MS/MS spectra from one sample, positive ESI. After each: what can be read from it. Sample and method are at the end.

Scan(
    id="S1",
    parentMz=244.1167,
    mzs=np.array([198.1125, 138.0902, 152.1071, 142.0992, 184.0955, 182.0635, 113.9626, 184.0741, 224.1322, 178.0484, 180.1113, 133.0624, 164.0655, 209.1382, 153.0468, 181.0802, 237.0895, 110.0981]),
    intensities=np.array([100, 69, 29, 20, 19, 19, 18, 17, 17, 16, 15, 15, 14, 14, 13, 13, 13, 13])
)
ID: Losses from the precursor: C2H4O2 to 184.0955. Ranked ion formulas (unconfirmed): C11H18NO5+ 0.34. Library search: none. Elutes at 80 s.

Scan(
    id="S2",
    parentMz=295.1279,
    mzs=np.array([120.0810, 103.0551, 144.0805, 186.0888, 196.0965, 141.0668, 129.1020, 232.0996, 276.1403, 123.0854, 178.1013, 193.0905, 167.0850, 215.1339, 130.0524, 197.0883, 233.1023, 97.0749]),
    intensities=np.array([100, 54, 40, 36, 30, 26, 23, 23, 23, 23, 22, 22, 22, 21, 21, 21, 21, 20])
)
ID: Ion C14H19N2O5+, likely [M+H]+ of C14H18N2O5; structure open. A better scan would help confirm this. Estimated probability 0.70. Elutes at 116 s.
Possible structures for C14H18N2O5 [M+H]+ (probability): Glutamylphenylalanine, NC(CCC(=O)NC(Cc1ccccc1)C(=O)O)C(=O)O: 17%; CC(=O)NC(CO)C(=O)NC(Cc1ccccc1)C(=O)O: 6%; none of these: 77%

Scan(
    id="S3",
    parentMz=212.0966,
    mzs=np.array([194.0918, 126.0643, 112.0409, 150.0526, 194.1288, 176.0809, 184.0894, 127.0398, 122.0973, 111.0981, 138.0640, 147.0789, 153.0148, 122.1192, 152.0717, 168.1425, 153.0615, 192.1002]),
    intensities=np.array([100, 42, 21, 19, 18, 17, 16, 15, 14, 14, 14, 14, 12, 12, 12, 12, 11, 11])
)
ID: Fragments with one fitting formula: 122.0973 C8H12N+. Formula: undetermined. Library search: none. Elutes at 62 s.

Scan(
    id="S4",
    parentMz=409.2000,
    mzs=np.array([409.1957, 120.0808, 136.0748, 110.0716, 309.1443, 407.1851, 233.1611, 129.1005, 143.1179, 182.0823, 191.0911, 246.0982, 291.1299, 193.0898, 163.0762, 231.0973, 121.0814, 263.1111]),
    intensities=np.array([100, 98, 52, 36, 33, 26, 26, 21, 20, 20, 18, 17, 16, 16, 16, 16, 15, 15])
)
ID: Fragments with one fitting formula: 120.0808 C8H10N+. Formula: undetermined. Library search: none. Elutes at 180 s.

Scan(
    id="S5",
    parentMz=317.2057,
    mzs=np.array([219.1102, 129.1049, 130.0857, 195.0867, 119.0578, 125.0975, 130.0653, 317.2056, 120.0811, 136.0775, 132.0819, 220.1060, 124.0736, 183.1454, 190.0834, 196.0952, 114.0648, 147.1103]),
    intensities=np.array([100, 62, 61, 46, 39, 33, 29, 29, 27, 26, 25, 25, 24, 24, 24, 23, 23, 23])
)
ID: Fragments with one fitting formula: 132.0819 C9H10N+, 130.0653 C9H8N+, 120.0811 C8H10N+. Formula: undetermined. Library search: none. Elutes at 165 s.

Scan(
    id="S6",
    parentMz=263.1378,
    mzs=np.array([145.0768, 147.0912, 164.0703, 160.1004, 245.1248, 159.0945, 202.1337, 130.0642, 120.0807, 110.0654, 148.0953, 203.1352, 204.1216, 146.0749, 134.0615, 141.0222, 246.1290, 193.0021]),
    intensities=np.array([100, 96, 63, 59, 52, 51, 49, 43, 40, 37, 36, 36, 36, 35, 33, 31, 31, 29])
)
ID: Ion formula probably C14H19N2O3+. A better scan would help confirm this. Elutes at 180 s.

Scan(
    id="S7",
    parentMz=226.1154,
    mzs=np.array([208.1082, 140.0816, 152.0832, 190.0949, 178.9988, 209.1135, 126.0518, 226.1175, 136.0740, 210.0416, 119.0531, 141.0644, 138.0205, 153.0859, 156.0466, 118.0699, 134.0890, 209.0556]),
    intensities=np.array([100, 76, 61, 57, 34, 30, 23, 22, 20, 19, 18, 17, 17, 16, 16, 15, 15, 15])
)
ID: Losses from the precursor: 2 H2O to 190.0949. Formula: undetermined. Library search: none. Elutes at 83 s.

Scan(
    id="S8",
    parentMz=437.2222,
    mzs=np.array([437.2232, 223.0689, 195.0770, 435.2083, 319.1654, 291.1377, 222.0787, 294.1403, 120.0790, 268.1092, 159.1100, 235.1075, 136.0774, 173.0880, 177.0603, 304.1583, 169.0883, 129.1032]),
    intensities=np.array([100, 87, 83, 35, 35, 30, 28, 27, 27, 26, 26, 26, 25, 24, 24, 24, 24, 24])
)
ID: Fragments with one fitting formula: 129.1032 C6H13N2O+. Formula: undetermined. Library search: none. Elutes at 166 s.

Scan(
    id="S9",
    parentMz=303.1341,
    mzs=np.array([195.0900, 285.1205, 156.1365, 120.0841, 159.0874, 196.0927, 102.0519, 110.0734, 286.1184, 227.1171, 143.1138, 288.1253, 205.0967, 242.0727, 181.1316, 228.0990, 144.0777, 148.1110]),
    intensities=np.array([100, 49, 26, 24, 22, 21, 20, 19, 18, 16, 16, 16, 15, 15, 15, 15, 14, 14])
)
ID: Ion formula probably C16H19N2O4+. The call may need more than this one scan. Elutes at 166 s.

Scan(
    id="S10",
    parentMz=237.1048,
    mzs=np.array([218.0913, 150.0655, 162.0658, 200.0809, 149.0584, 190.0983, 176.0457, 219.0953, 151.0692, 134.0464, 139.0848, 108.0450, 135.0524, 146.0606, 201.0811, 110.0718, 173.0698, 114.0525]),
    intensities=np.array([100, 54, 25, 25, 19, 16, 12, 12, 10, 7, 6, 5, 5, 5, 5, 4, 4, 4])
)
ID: Ion C11H14N3O3+, likely [M+H]+ of C11H13N3O3; structure open. The selected precursor is its M+1 isotope peak. Estimated probability 0.87. Elutes at 75 s.

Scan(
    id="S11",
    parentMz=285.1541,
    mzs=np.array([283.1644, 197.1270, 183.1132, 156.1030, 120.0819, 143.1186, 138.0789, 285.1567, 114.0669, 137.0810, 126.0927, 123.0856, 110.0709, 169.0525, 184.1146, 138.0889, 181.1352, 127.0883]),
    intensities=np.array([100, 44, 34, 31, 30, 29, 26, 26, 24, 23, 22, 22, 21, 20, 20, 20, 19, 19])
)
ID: Fragments with one fitting formula: 156.1030 C8H14NO2+, 143.1186 C7H15N2O+. Formula: undetermined. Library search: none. Elutes at 57 s.

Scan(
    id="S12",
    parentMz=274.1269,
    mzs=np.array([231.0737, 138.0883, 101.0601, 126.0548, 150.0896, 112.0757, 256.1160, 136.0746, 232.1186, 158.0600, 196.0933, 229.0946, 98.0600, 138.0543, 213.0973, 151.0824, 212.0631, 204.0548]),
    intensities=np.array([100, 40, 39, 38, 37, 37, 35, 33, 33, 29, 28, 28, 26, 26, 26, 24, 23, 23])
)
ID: Losses from the precursor: H2O to 256.1160. Formula: undetermined. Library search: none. Elutes at 63 s.

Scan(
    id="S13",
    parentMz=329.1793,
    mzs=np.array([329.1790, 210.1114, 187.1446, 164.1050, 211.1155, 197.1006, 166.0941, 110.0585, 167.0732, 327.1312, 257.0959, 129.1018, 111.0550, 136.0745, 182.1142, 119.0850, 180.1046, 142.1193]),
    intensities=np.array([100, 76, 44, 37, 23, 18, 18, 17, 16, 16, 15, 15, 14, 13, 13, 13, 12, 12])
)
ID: Fragments with one fitting formula: 119.0850 C9H11+, 111.0550 C5H7N2O+. Formula: undetermined. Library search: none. Elutes at 117 s.

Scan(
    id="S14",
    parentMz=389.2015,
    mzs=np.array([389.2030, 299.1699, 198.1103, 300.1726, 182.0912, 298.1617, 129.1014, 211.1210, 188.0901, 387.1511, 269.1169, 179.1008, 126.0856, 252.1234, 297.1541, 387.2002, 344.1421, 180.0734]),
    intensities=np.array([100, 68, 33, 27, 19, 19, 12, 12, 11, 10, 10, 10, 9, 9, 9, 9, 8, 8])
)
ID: Losses from the precursor: C2H7N to 344.1421. Formula: undetermined. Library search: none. Elutes at 104 s.

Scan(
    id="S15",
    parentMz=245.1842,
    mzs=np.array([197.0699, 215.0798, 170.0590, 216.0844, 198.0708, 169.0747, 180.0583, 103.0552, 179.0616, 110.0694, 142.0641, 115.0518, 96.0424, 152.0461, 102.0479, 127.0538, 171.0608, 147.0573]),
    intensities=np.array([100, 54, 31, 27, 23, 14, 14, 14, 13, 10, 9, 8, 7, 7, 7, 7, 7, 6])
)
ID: Ion formula probably C12H25N2O3+. A better scan would help confirm this. Much of the strong signal is not assigned to this ion. Elutes at 165 s.

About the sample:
Sample origin: Homo sapiens
Acquired on: maXis
Study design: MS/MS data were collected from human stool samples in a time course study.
Method: maXis instrument, MS/MS
Material: stool
Dataset: Human Stool Study from Human Stool
